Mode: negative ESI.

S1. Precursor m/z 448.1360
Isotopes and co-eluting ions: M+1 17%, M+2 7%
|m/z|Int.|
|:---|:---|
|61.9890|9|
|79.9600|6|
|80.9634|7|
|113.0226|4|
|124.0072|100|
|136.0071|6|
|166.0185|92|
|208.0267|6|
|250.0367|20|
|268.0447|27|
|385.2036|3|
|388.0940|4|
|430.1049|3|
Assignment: Ranked ion formulas (unconfirmed): C23H21F3NO5- (88% of fragment height); C17H26N3O9S- (88% of fragment height). RT 6.5 min.

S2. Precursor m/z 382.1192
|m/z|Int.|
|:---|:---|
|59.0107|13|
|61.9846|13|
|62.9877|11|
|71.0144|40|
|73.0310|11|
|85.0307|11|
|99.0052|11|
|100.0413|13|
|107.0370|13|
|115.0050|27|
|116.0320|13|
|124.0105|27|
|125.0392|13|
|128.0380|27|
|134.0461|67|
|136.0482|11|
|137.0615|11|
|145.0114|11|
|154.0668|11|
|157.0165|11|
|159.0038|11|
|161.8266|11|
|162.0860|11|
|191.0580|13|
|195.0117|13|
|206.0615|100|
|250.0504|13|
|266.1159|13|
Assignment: Low-mass fragments fit 115.0050 C4H3O4-, 85.0307 C4H5O2-, 73.0310 C3H5O2-, 71.0144 C3H3O2-. RT 6.5 min.

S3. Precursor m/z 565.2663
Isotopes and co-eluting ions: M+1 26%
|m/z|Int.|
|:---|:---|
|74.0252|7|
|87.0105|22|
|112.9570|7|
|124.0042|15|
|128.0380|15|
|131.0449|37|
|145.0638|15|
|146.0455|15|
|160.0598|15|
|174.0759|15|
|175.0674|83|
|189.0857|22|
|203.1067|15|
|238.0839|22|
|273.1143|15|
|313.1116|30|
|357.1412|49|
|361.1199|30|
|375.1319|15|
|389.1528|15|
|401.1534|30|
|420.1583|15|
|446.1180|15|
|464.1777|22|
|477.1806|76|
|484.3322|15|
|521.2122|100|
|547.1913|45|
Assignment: Low-mass fragments fit 87.0105 C3H3O3-, 74.0252 C2H4NO2-. RT 6.5 min.

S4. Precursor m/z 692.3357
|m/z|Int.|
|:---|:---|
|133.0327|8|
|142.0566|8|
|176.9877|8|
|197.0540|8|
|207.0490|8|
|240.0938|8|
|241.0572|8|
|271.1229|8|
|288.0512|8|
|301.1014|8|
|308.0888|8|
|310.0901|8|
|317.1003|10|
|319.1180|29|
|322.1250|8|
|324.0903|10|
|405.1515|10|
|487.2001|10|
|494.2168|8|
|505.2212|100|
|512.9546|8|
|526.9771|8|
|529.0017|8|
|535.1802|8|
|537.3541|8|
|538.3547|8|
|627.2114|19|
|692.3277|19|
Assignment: Ranked ion formulas (unconfirmed): C32H55NO13P- (57% of fragment height). RT 6.5 min.

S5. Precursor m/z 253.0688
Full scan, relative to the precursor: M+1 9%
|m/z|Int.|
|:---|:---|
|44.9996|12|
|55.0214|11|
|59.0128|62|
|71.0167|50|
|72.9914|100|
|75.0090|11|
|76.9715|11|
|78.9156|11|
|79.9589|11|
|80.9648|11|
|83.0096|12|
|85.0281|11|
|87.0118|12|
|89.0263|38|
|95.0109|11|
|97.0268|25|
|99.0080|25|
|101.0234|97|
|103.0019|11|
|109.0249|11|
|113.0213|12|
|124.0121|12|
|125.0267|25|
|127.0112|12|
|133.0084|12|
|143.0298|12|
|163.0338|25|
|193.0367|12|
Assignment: Low-mass fragments fit 75.0090 C2H3O3-, 59.0128 C2H3O2-. RT 6.5 min.

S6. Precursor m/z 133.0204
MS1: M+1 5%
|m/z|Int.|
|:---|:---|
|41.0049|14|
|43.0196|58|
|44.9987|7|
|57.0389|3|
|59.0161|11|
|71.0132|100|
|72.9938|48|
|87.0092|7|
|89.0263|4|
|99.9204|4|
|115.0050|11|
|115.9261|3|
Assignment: Low-mass fragments fit 71.0132 C3H3O2-, 41.0049 C2HO-. RT 6.5 min.

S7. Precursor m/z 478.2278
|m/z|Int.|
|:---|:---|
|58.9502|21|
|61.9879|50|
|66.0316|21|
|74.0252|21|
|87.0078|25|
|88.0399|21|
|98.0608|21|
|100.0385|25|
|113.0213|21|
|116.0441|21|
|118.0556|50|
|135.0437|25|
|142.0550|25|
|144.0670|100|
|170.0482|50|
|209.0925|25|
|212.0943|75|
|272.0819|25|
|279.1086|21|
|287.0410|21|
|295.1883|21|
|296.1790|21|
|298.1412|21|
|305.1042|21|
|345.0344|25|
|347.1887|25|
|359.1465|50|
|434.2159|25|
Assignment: Low-mass fragments fit 88.0399 C3H6NO2-, 87.0078 C3H3O3-, 74.0252 C2H4NO2-. Possible markers: 74.0252 (glycinate). RT 6.5 min.

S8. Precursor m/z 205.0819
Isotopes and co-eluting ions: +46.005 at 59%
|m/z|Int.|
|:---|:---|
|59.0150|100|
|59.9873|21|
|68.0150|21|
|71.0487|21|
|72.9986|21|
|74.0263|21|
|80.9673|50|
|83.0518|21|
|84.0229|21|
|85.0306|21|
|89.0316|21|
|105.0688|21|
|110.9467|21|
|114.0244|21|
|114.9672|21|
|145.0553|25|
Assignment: Low-mass fragments fit 68.0150 C3H2NO-. RT 6.5 min.

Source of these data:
Organism or sample type: Haliotis discus hannai
Mass spectrometer: ABI Sciex 5600 TripleTOF
Preparation in this study: Hepatopancreas of three pooled abalones ground in liquid nitrogen, extracted with methanol:acetonitrile:water 2:2:1, dried and reconstituted; HILIC UHPLC (BEH Amide) on TripleTOF 6600, positive and negative mode.
Acclimation: 30 °C for 62 days
Treatment: 31 °C acute heat for 3 hours
Material: hepatopancreas
Method: negative ion mode, HILIC
Run details: chromatography: HILIC; Acquity UPLC BEH Amide (100 x 2.1mm, 1.7µm)
Study: Metabolomics Adaptation of Juvenile Pacific Abalone Haliotis discus hannai to Heat Stress
